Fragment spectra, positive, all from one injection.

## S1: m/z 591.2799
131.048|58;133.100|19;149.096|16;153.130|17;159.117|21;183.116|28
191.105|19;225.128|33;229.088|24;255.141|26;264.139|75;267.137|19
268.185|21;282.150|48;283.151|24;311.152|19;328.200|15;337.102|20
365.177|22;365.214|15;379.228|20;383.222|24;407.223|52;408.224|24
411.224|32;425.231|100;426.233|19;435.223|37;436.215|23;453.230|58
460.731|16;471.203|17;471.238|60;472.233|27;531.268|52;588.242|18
Tentative composition C31H43O11+. tR 4.0 min.
Peaks: 149.096 = C10H13O+; 159.117 = C12H15+; 183.116 = C14H15+; 191.105 = C12H15O2+; 225.128 = C16H17O+; 229.088 = C14H13O3+; 267.137 = C18H19O2+; 311.152 = C16H23O6+; 365.177 = C23H25O4+; 379.228 = C25H31O3+; 383.222 = C24H31O4+; 407.223 = C26H31O4+; 411.224 = C18H35O10+; 425.231 = C26H33O5+; 435.223 = C20H35O10+; 471.203 = C26H31O8+; 471.238 = C27H35O7+
Structure candidates for C31H42O11 [M+H]+, most likely first: COC(=O)CC(OC(C)=O)C1(C)C(C(C)(C)O)CC(OC(C)=O)C2(C)C1CCC1(C)C(c3ccoc3)OC(=O)C3OC312 0.11; other 0.89

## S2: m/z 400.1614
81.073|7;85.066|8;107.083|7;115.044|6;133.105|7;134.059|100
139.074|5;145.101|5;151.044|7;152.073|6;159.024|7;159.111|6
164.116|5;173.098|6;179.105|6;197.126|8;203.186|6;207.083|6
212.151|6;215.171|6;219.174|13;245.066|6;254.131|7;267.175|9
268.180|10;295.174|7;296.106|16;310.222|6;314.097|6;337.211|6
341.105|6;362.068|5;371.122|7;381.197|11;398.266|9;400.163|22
Tentative composition C18H26NO9+. A better scan would help confirm this. tR 3.7 min.
Peaks: 85.066 = C5H9O+; 134.059 = C8H8NO+; 139.074 = C8H11O2+; 145.101 = C11H13+; 173.098 = C12H13O+; 207.083 = C15H11O+; 219.174 = C15H23O+; 245.066 = C10H13O7+; 400.163 = C18H26NO9+ precursor

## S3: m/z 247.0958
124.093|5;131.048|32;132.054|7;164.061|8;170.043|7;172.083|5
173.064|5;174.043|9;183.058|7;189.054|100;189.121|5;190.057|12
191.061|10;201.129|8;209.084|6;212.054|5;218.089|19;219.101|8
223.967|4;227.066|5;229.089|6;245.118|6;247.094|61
C14H15O4+; most likely C14H14O4 as [M+H]+. No structure assigned. A better scan would help confirm this. tR 3.8 min.
Peaks: 131.048 = C9H7O+; 189.054 = C11H9O3+ (loss of C3H6O); 219.101 = C13H15O3+ (loss of CO); 247.094 = C14H15O4+ precursor
Structure candidates for C14H14O4 [M+H]+, most likely first: Diallyl phthalate, C=CCOC(=O)c1ccccc1C(=O)OCC=C 0.18; 7-methoxy-8-(3-oxobutyl)chromen-2-one, COc1ccc2ccc(=O)oc2c1CCC(C)=O 0.07; 8-methoxy-3-methylidene-4-(2-oxopropyl)-4H-chromen-2-one, C=C1C(=O)Oc2c(OC)cccc2C1CC(C)=O 0.03; other 0.72

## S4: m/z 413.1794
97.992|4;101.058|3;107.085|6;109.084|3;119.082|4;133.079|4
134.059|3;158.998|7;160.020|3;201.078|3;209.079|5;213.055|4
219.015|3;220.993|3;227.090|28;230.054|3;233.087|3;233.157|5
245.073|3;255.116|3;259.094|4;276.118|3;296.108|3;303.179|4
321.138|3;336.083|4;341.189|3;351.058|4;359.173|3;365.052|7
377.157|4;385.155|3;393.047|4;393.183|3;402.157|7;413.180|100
Composition C18H30NaO9+; not identified further. A better scan would help confirm this. tR 3.8 min.

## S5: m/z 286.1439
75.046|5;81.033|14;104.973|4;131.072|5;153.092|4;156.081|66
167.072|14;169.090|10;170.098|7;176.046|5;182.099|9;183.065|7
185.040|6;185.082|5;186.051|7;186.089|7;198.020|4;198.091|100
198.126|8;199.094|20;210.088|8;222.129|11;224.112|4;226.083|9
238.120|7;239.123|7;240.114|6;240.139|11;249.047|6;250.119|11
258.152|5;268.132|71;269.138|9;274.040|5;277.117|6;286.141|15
C17H20NO3+; most likely C17H19NO3 as [M+H]+. No structure assigned. tR 4.0 min.
Peaks: 81.033 = C5H5O+; 131.072 = C6H11O3+; 156.081 = C11H10N+; 170.098 = C12H12N+; 198.091 = C13H12NO+ (loss of C4H8O2); 222.129 = C16H16N+ (loss of CH2O2 + H2O); 240.139 = C16H18NO+ (loss of CH2O2); 268.132 = C17H18NO2+ (loss of H2O); 286.141 = C17H20NO3+ precursor

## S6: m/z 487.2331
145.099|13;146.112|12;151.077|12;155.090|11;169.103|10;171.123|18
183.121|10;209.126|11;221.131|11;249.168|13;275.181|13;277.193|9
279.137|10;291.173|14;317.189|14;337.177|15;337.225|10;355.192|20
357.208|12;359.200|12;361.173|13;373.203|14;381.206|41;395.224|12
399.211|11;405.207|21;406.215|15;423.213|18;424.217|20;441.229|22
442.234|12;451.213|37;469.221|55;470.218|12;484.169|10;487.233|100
Tentative composition C27H35O8+. tR 3.7 min.
Peaks: 151.077 = C9H11O2+; 169.103 = C13H13+; 221.131 = C17H17+; 249.168 = C12H25O5+; 275.181 = C21H23+; 277.193 = C21H25+; 279.137 = C19H19O2+; 291.173 = C21H23O+; 317.189 = C23H25O+; 337.177 = C22H25O3+; 355.192 = C22H27O4+; 357.208 = C22H29O4+; 359.200 = C25H27O2+; 373.203 = C22H29O5+; 381.206 = C24H29O4+; 395.224 = C25H31O4+ (loss of C2H4O4); 405.207 = C26H29O4+ (loss of CH6O4); 423.213 = C26H31O5+ (loss of CH2O2 + H2O); 441.229 = C26H33O6+ (loss of CH2O2); 451.213 = C27H31O6+ (loss of 2 H2O); 469.221 = C27H33O7+ (loss of H2O); 487.233 = C27H35O8+ precursor

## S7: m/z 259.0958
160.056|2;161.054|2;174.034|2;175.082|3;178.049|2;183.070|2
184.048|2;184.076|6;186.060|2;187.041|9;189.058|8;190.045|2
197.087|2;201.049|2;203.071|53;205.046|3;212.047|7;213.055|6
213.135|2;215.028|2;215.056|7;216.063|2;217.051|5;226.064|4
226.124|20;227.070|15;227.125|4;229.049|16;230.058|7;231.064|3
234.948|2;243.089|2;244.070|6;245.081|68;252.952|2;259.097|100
Composition C15H15O4+; not identified further. A better scan would help confirm this. tR 3.8 min.
Peaks: 187.041 = C11H7O3+ (loss of C4H8O); 203.071 = C12H11O3+ (loss of C3H4O); 213.055 = C13H9O3+ (loss of C2H6O); 217.051 = C12H9O4+ (loss of C3H6); 227.070 = C14H11O3+ (loss of CH4O); 229.049 = C13H9O4+ (loss of C2H6); 245.081 = C14H13O4+ (loss of CH2); 259.097 = C15H15O4+ precursor

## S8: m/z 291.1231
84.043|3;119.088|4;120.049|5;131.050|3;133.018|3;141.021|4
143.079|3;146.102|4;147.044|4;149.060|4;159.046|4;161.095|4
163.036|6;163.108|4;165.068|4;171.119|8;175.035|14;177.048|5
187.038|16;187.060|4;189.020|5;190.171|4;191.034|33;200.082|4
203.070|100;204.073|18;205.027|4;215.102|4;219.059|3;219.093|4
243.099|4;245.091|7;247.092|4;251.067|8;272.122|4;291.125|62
C16H19O5+; most likely C16H18O5 as [M+H]+. No structure assigned. Class: Coumarins and derivatives. tR 4.0 min.
Peaks: 149.060 = C9H9O2+; 171.119 = C13H15+; 187.038 = C11H7O3+; 187.060 = C8H11O5+; 191.034 = C10H7O4+; 203.070 = C12H11O3+ (loss of C4H8O2); 291.125 = C16H19O5+ precursor
Structure candidates for C16H18O5 [M+H]+, most likely first: CCOC1c2c(ccc3ccc(=O)oc23)OC(C)(C)C1O 0.38; other 0.62

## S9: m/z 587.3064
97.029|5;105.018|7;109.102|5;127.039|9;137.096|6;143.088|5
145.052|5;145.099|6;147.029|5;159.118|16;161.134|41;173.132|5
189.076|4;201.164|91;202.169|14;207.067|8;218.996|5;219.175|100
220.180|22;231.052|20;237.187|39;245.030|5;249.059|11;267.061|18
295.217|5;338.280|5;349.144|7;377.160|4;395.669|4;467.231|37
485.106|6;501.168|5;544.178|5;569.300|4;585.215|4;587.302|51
Tentative composition C29H47O12+. tR 3.8 min.
Peaks: 97.029 = C5H5O2+; 105.018 = C3H5O4+; 109.102 = C8H13+; 127.039 = C6H7O3+; 137.096 = C9H13O+; 147.029 = C5H7O5+; 159.118 = C12H15+; 161.134 = C12H17+; 173.132 = C13H17+; 189.076 = C8H13O5+; 201.164 = C15H21+; 207.067 = C11H11O4+; 219.175 = C15H23O+; 237.187 = C15H25O2+; 245.030 = C9H9O8+; 249.059 = C9H13O8+; 467.231 = C24H35O9+; 569.300 = C29H45O11+ (loss of H2O); 587.302 = C29H47O12+ precursor

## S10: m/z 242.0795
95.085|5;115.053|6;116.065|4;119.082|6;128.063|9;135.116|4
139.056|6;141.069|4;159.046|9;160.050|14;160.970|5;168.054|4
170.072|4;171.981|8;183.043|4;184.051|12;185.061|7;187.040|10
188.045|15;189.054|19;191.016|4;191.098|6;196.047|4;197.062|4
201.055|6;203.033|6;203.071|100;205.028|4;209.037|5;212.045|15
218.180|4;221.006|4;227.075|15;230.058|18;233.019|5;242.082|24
Tentative composition C12H13NNaO3+. A better scan would help confirm this. tR 3.9 min.
Peaks: 95.085 = C7H11+; 139.056 = C11H7+; 185.061 = C12H9O2+ (loss of H4NNaO); 187.040 = C11H7O3+ (loss of CH6NNa); 201.055 = C12H9O3+ (loss of H4NNa); 203.071 = C12H11O3+ (loss of H2NNa); 242.082 = C12H13NNaO3+ precursor

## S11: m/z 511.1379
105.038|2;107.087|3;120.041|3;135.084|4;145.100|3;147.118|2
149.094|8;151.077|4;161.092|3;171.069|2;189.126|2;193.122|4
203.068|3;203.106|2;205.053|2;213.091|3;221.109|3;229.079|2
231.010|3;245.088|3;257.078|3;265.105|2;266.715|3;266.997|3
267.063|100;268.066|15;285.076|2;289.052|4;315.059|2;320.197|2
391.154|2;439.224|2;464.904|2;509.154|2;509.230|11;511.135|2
Tentative composition C28H24NaO8+. This ion alone may not settle the call. tR 3.9 min.
Peaks: 149.094 = C8H14NaO+; 267.063 = C14H12NaO4+; 511.135 = C28H24NaO8+ precursor

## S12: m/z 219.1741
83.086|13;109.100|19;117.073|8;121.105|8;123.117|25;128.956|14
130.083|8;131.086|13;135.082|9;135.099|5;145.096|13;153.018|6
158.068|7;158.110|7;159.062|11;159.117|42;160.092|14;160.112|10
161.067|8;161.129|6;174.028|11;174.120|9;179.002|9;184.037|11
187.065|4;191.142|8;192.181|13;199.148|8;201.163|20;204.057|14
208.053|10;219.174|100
Composition C15H23O+; not identified further. tR 4.0 min.

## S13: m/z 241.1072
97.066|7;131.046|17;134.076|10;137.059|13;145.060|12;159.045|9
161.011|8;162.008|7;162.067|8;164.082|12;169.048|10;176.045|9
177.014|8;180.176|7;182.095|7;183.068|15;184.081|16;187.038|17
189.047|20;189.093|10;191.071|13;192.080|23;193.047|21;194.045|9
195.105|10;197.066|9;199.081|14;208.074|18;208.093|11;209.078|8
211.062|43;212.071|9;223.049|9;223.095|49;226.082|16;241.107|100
Tentative composition C12H17O5+. tR 3.8 min.

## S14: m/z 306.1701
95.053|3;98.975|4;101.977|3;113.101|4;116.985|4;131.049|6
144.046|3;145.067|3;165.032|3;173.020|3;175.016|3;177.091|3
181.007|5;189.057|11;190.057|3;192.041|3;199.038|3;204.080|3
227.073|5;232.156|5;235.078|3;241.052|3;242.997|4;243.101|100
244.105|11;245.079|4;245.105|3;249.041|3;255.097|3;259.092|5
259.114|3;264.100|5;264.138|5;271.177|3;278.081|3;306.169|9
Tentative composition C17H24NO4+. tR 3.9 min.
Peaks: 131.049 = C9H7O+; 243.101 = C15H15O3+ (loss of C2H9NO); 306.169 = C17H24NO4+ precursor

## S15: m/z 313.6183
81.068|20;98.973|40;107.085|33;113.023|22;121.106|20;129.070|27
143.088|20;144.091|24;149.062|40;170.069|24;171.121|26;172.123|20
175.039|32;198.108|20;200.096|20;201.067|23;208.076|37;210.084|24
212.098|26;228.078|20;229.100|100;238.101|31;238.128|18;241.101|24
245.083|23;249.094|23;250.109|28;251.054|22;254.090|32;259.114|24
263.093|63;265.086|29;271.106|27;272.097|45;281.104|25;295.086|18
Fragments with one fitting formula: 113.023 C5H5O3+. tR 3.7 min.

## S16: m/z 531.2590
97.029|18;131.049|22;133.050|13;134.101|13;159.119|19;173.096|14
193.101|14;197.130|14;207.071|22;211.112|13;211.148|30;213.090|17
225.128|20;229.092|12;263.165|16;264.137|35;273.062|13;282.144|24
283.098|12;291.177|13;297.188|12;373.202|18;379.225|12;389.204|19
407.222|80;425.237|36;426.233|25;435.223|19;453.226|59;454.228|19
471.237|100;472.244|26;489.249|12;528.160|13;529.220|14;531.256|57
Tentative composition C29H39O9+. tR 3.9 min.
Peaks: 97.029 = C5H5O2+; 131.049 = C9H7O+; 133.050 = C5H9O4+; 173.096 = C12H13O+; 193.101 = C15H13+; 211.112 = C15H15O+; 211.148 = C16H19+; 213.090 = C14H13O2+; 225.128 = C16H17O+; 229.092 = C7H17O8+; 263.165 = C16H23O3+; 273.062 = C11H13O8+; 283.098 = C17H15O4+; 291.177 = C21H23O+; 297.188 = C20H25O2+; 373.202 = C22H29O5+; 379.225 = C25H31O3+; 407.222 = C26H31O4+; 453.226 = C27H33O6+ (loss of C2H6O3); 471.237 = C27H35O7+ (loss of C2H4O2); 489.249 = C27H37O8+ (loss of C2H2O); 531.256 = C29H39O9+ precursor

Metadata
Species: Citrus sinensis
Mass spectrometer: maXis 4G
Preparation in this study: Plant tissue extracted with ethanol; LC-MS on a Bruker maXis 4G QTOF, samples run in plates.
Strain: Valencia
Hlb disease rating: 3
Genotype: rootstock: Swingle
Material: Leaf
Data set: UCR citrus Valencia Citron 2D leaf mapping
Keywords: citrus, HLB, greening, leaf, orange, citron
